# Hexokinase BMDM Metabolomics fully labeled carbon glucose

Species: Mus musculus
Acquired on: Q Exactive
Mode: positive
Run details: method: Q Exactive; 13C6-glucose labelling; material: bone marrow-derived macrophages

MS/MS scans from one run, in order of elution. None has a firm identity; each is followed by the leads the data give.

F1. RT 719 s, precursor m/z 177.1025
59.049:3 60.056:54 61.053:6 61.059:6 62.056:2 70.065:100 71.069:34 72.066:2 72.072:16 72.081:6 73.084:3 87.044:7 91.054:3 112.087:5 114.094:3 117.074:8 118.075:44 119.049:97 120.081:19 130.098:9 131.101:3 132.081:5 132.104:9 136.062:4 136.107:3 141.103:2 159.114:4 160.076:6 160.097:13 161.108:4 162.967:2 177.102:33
Tentative composition C10H13N2O+. Confidence 0.52.
Assigned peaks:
  70.065 = C4H8N+ loss of C6H5NO
  72.081 = C4H10N+ loss of C6H3NO
  119.049 = C8H7O+ loss of C2H6N2
  120.081 = C8H10N+ loss of C2H3NO
  132.081 = C9H10N+ loss of CH3NO
  160.076 = C10H10NO+ loss of NH3
  177.102 = C10H13N2O+ (precursor)

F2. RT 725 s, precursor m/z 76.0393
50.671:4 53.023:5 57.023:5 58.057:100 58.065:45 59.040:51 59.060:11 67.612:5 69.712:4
The ion is C2H6NO2+. Some main peaks are unassigned, so the spectrum may be mixed.

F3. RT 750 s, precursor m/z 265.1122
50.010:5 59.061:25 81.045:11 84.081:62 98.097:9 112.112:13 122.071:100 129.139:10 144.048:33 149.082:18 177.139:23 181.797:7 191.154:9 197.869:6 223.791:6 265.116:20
Tentative composition C12H17N4OS+. This spectrum alone may not be enough to confirm it. Confidence 0.80.
Assigned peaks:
  59.061 = C2H7N2+
  81.045 = C4H5N2+ loss of C8H12N2OS
  84.081 = C5H10N+ loss of C7H7N3OS
  98.097 = C6H12N+ loss of C6H5N3OS
  112.112 = C7H14N+ loss of C5H3N3OS
  122.071 = C6H8N3+ loss of C6H9NOS
  144.048 = C6H10NOS+ loss of C6H7N3
  149.082 = C7H9N4+ loss of C5H8OS
  177.139 = C11H17N2+ loss of CN2OS

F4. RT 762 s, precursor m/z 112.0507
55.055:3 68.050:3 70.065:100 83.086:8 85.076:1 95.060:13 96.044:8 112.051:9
Ion C4H6N3O+, likely [M+H]+ of C4H5N3O; structure open. Some main peaks are unassigned, so the spectrum may be mixed.

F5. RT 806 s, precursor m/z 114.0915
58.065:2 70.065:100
Ion C6H12NO+, likely [M+H]+ of C6H11NO; structure open. Confidence 0.97.
Chance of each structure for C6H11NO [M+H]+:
  2,4,5-trimethyl-2,5-dihydro-1,3-oxazole, CC1=NC(C)OC1C (26%)
  none of these (74%)
Assigned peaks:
  70.065 = C4H8N+ loss of C2H4O

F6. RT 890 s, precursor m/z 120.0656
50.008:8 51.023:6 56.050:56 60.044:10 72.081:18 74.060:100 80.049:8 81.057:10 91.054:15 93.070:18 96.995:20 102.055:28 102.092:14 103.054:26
[M+H]+ of C4H9NO3; a weak lead is threonine, CC(O)C(N)C(=O)O or something close to it. Likely class: Carboxylic acids and derivatives. Confidence 0.52.
Chance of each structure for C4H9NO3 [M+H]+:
  threonine, CC(O)C(N)C(=O)O (37%)
  Homoserine, NC(CCO)C(=O)O (5%)
  none of these (58%)
Assigned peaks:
  56.050 = C3H6N+ loss of CH2O2 + H2O
  60.044 = C2H6NO+ loss of C2H4O2
  74.060 = C3H8NO+ loss of CH2O2
  102.055 = C4H8NO2+ loss of H2O

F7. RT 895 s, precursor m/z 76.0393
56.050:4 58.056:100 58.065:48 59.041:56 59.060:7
The ion is C2H6NO2+. Some main peaks are unassigned, so the spectrum may be mixed.

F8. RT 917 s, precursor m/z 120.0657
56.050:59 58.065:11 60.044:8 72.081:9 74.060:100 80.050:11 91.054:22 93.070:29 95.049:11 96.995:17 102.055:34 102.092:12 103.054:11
[M+H]+ of C4H9NO3; a weak lead is threonine, CC(O)C(N)C(=O)O or something close to it. Likely class: Carboxylic acids and derivatives. Confidence 0.52.
Chance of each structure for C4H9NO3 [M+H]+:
  threonine, CC(O)C(N)C(=O)O (37%)
  Homoserine, NC(CCO)C(=O)O (5%)
  none of these (58%)
Assigned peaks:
  56.050 = C3H6N+ loss of CH2O2 + H2O
  58.065 = C3H8N+ loss of CH2O3
  60.044 = C2H6NO+ loss of C2H4O2
  74.060 = C3H8NO+ loss of CH2O2
  102.055 = C4H8NO2+ loss of H2O

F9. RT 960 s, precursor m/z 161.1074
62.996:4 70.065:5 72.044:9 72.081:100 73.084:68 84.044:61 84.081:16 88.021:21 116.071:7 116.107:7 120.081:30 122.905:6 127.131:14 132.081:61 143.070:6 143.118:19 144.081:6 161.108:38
Ion C10H13N2+, likely [M+H]+ of C10H12N2; structure open. Confidence 0.77.
Assigned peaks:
  70.065 = C4H8N+ loss of C6H5N
  72.081 = C4H10N+ loss of C6H3N
  84.081 = C5H10N+ loss of C5H3N
  120.081 = C8H10N+ loss of C2H3N
  132.081 = C9H10N+ loss of CH3N
  144.081 = C10H10N+ loss of NH3
  161.108 = C10H13N2+ (precursor)

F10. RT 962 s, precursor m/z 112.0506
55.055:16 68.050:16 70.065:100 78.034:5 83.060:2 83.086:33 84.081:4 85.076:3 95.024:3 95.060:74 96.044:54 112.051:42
Ion C4H6N3O+, likely [M+H]+ of C4H5N3O; structure open.

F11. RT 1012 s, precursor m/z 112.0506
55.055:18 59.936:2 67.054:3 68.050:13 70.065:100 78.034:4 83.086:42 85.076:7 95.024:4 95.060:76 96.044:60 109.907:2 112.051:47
Ion C4H6N3O+, likely [M+H]+ of C4H5N3O; structure open.

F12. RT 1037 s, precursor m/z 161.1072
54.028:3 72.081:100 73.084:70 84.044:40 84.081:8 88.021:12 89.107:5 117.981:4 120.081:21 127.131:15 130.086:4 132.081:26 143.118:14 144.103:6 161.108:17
Ion C10H13N2+, likely [M+H]+ of C10H12N2; structure open.
